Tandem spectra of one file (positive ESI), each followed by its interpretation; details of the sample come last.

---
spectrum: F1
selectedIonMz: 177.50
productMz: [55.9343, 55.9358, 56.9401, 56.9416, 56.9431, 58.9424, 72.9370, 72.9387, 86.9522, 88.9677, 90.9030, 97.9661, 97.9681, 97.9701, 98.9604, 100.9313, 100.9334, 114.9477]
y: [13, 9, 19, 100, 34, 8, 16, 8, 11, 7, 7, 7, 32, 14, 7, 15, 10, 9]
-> Reads as inorganic or metal-containing ion. A better scan would help confirm this. Observed at 23.2 min.

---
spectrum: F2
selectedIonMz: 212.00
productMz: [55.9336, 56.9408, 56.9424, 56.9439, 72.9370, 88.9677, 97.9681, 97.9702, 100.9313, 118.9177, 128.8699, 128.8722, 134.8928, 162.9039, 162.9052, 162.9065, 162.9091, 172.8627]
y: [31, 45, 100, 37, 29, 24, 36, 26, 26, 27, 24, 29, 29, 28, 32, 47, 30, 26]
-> Reads as inorganic or metal-containing ion. A better scan would help confirm this. Observed at 23.2 min.

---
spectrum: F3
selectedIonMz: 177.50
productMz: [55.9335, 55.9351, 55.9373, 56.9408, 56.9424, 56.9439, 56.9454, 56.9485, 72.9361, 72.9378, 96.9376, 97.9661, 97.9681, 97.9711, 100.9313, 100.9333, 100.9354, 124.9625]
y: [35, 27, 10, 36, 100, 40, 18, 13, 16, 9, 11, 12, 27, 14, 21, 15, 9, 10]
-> Reads as inorganic or metal-containing ion. A better scan would help confirm this. Observed at 23.5 min.

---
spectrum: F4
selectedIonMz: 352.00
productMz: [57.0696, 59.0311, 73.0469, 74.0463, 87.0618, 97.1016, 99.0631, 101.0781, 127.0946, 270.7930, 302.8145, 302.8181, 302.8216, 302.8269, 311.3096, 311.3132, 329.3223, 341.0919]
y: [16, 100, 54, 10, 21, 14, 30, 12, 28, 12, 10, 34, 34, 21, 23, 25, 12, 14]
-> Reads as inorganic or metal-containing ion. A better scan would help confirm this. Observed at 23.5 min.

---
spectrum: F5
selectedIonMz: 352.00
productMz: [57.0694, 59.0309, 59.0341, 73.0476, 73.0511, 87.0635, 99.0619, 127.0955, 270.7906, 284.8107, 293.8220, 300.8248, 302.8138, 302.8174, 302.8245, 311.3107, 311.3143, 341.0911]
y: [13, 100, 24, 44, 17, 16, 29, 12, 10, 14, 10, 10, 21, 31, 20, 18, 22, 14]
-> Reads as inorganic or metal-containing ion. A better scan would help confirm this. Observed at 23.5 min.

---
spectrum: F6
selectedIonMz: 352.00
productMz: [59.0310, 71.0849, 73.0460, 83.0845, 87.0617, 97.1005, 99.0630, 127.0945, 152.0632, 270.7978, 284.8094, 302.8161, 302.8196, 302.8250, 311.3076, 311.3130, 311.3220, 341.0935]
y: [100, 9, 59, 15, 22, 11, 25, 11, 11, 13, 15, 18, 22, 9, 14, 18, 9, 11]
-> Reads as inorganic or metal-containing ion. A better scan would help confirm this. Observed at 23.6 min.

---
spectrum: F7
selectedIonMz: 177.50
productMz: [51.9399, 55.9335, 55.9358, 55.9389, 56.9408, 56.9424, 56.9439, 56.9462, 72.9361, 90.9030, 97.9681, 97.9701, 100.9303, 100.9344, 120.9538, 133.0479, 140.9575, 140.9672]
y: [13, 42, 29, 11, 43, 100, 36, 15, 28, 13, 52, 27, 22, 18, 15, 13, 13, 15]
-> Reads as inorganic or metal-containing ion. A better scan would help confirm this. Observed at 23.6 min.

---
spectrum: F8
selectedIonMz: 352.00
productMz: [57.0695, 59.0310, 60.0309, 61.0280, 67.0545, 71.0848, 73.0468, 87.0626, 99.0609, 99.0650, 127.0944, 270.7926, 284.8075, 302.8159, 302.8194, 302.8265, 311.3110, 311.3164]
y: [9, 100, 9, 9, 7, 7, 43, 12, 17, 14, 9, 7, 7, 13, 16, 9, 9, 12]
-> Reads as inorganic or metal-containing ion. A better scan would help confirm this. Observed at 23.6 min.

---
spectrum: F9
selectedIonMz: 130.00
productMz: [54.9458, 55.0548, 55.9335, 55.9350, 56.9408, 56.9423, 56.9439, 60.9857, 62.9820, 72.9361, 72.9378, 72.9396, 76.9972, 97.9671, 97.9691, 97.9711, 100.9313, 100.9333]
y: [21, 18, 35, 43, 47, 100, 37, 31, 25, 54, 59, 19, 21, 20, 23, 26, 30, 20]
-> Reads as inorganic or metal-containing ion. A better scan would help confirm this. Observed at 23.7 min.

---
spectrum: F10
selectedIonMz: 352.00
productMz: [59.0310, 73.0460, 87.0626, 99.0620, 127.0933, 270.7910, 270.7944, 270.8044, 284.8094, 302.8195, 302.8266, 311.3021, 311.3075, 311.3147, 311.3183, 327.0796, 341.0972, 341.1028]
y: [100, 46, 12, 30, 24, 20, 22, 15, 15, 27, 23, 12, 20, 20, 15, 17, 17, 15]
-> Reads as inorganic or metal-containing ion. A better scan would help confirm this. Observed at 23.8 min.

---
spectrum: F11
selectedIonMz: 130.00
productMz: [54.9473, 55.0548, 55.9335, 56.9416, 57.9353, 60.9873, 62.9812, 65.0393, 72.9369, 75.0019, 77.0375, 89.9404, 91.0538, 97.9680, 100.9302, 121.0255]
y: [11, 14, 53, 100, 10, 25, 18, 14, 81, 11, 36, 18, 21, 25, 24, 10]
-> Reads as inorganic or metal-containing ion. A better scan would help confirm this. Observed at 23.8 min.

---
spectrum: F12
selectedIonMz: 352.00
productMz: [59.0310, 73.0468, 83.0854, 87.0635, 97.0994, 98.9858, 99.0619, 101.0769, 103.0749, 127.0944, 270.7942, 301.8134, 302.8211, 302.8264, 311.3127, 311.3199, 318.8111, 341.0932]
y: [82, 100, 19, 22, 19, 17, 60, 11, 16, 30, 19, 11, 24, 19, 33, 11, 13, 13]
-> Reads as inorganic or metal-containing ion. A better scan would help confirm this. Observed at 23.8 min.

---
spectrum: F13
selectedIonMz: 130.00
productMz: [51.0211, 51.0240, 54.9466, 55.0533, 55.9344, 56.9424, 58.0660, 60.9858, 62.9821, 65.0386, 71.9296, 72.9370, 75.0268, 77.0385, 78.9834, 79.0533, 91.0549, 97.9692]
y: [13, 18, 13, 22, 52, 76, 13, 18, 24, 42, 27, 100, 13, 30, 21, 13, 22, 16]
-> No confident match or formula. Observed at 24.0 min.

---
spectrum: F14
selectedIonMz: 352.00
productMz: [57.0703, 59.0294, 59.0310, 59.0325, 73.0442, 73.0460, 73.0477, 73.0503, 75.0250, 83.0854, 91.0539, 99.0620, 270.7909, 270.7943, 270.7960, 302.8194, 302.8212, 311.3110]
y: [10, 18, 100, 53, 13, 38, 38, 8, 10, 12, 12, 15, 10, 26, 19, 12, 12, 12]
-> Small ions: 91.0539 C7H7+, 83.0854 C6H11+, 57.0703 C4H9+. Observed at 24.0 min.

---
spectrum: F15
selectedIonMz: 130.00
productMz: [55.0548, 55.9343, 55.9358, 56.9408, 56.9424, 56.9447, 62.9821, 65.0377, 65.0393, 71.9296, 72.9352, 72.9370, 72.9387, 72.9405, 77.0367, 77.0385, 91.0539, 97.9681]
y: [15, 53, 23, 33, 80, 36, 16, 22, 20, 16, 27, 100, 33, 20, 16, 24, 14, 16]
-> No confident match or formula. Observed at 24.0 min.

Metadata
Source given for the study: Water
Preparation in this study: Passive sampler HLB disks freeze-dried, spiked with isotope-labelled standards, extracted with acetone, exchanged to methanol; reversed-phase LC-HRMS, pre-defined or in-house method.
Material: river water passive sampler extract
Method: in-house method, reversed-phase LC-HRMS
MassIVE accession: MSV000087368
